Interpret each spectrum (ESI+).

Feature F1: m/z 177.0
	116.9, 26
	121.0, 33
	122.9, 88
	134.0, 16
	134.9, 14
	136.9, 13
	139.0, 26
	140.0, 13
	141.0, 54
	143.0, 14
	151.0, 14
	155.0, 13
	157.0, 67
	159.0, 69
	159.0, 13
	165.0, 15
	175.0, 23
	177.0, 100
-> Reads as inorganic or metal-containing ion. Elutes at 1.1 min.

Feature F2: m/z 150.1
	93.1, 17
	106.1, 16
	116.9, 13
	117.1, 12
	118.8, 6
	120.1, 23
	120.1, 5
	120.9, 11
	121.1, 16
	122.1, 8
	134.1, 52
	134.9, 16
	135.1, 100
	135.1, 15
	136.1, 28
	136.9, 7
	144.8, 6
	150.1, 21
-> Ion formula probably C10H16N+. This scan alone may not settle the call. Elutes at 1.1 min.

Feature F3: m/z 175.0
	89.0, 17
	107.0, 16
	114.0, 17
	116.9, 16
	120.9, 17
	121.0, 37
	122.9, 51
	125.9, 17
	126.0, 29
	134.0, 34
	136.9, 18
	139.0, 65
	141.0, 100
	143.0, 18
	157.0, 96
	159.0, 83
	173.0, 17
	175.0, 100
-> Reads as inorganic or metal-containing ion. This scan alone may not settle the call. Elutes at 1.3 min.

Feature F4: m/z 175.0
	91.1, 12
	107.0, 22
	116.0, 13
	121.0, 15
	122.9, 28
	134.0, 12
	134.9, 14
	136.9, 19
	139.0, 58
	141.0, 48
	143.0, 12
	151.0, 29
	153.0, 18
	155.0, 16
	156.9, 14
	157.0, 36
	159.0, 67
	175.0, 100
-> Reads as inorganic or metal-containing ion. Elutes at 1.4 min.

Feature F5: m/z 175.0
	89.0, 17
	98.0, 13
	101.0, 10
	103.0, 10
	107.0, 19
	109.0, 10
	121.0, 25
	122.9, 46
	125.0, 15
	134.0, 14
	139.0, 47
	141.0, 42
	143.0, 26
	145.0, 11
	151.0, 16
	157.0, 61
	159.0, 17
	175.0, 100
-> Reads as inorganic or metal-containing ion. This scan alone may not settle the call. Elutes at 1.4 min.

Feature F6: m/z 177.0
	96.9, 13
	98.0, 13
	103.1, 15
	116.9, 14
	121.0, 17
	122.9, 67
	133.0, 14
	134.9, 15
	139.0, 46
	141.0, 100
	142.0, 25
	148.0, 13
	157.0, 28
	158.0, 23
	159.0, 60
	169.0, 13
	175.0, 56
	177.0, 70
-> Reads as inorganic or metal-containing ion. Elutes at 1.6 min.

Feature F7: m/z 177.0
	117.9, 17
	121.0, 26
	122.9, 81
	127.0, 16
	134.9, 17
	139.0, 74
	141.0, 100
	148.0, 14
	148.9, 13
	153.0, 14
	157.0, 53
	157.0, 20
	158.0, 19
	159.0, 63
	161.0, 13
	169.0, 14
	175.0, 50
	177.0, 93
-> Reads as inorganic or metal-containing ion. Elutes at 1.7 min.

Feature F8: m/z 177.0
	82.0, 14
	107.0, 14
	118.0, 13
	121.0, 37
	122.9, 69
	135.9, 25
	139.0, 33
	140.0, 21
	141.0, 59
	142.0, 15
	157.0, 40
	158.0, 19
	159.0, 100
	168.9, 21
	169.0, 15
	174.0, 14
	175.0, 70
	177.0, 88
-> Reads as inorganic or metal-containing ion. Elutes at 1.8 min.

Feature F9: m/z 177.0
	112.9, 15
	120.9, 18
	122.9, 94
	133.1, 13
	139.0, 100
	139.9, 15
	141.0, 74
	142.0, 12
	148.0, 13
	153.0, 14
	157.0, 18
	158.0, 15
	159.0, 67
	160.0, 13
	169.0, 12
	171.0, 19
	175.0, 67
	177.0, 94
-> Reads as inorganic or metal-containing ion. Elutes at 1.8 min.

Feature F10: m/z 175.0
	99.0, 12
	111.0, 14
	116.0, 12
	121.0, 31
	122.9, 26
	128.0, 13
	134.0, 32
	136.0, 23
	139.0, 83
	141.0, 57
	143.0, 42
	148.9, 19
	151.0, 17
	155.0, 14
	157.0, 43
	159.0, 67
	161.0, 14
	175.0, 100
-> Reads as inorganic or metal-containing ion. Elutes at 2.1 min.

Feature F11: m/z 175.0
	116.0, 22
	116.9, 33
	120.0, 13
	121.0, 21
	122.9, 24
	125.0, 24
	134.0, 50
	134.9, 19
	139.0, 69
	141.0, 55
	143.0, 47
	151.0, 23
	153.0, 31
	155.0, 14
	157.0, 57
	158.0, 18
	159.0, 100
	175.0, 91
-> Reads as inorganic or metal-containing ion. Elutes at 2.1 min.

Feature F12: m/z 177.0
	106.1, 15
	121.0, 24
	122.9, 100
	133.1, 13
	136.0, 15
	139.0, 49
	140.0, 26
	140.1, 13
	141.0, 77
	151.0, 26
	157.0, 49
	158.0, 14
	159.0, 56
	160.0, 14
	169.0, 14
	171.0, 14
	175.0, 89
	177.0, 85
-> Reads as inorganic or metal-containing ion. Elutes at 2.3 min.

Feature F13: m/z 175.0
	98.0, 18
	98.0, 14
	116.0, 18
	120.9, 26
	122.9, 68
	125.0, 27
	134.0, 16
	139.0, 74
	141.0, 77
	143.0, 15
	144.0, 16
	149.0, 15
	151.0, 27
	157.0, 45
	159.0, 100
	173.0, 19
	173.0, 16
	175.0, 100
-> Reads as inorganic or metal-containing ion. This scan alone may not settle the call. Elutes at 3.3 min.

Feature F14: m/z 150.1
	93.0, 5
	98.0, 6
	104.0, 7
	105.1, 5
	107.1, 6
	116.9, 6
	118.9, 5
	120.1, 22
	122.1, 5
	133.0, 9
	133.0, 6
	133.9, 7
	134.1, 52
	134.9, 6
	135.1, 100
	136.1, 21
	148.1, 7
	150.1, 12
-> The ion is C10H16N+. This scan alone may not settle the call. Elutes at 3.4 min.

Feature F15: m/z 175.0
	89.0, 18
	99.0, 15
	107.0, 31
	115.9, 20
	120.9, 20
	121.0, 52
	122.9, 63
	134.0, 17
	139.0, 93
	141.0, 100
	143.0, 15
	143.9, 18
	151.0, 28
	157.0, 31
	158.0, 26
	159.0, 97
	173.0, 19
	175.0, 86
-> Reads as inorganic or metal-containing ion. Elutes at 3.5 min.

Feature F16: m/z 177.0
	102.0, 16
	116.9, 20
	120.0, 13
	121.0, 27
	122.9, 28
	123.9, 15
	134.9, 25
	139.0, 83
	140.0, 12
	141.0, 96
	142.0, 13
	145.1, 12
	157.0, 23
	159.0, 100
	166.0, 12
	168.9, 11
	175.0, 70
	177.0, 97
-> Reads as inorganic or metal-containing ion. Elutes at 3.6 min.

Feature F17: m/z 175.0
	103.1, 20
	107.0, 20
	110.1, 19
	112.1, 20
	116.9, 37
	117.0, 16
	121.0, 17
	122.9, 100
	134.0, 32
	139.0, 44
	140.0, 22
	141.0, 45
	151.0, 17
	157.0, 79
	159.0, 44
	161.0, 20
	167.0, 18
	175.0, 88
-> Reads as inorganic or metal-containing ion. This scan alone may not settle the call. Elutes at 4.0 min.

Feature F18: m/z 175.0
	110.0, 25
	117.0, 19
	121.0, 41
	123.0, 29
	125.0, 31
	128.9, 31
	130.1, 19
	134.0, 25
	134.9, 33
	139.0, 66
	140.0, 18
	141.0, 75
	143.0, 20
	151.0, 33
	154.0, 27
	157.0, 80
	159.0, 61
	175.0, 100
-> Reads as inorganic or metal-containing ion. This scan alone may not settle the call. Elutes at 4.0 min.

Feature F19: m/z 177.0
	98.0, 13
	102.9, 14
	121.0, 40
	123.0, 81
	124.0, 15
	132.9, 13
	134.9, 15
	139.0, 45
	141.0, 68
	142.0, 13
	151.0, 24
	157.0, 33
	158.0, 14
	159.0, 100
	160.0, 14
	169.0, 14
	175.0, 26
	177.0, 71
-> Reads as inorganic or metal-containing ion. Elutes at 4.1 min.

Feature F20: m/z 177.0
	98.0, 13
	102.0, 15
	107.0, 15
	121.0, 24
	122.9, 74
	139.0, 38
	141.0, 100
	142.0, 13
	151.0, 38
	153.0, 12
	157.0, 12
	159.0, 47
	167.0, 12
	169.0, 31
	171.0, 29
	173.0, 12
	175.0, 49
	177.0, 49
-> Reads as inorganic or metal-containing ion. Elutes at 4.1 min.

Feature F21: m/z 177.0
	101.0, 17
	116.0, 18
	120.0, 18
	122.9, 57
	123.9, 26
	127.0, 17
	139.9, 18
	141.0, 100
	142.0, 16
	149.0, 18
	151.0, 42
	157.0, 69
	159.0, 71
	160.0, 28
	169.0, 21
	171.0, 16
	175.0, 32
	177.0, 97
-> Reads as inorganic or metal-containing ion. Elutes at 4.2 min.

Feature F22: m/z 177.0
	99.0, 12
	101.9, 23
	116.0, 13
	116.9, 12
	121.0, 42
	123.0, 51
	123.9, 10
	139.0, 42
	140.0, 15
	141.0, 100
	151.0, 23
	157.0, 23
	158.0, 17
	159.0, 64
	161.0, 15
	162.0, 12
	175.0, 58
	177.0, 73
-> Reads as inorganic or metal-containing ion. Elutes at 4.3 min.

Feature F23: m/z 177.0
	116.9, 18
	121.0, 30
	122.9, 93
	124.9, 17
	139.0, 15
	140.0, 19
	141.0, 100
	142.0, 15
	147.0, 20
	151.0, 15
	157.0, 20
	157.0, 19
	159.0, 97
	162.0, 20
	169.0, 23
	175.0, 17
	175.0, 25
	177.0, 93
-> Reads as inorganic or metal-containing ion. This scan alone may not settle the call. Elutes at 4.4 min.

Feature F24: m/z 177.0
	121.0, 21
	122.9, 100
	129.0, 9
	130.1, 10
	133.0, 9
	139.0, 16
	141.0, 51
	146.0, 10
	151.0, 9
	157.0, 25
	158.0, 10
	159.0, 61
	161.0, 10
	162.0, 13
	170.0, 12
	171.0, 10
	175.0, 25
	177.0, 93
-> Reads as inorganic or metal-containing ion. This scan alone may not settle the call. Elutes at 4.4 min.

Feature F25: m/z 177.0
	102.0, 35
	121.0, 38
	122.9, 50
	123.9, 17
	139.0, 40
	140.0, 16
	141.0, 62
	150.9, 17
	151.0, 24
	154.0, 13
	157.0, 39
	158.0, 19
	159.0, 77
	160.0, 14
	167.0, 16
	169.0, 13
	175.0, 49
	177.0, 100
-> Reads as inorganic or metal-containing ion. Elutes at 4.9 min.

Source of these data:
Organism or sample type: Acropora yongei
Mass spectrometer: maXis
Method: C18 UPLC, positive ESI, maXis Q-TOF
Material: coral tissue extract
Extract: 70% methanol
Data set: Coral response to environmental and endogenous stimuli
